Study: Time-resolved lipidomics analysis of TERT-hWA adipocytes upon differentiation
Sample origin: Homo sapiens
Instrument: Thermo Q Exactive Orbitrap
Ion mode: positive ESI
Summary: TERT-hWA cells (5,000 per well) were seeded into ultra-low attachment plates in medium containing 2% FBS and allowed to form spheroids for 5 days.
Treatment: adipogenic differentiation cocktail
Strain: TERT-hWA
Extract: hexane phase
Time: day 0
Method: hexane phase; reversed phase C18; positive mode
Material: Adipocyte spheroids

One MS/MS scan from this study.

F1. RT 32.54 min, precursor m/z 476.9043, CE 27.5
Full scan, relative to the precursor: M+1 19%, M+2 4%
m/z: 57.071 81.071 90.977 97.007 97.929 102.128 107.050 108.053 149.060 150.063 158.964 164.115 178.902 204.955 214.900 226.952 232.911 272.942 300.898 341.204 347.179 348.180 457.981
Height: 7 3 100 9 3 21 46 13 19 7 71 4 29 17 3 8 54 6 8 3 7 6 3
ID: Reads as inorganic or metal-containing ion.
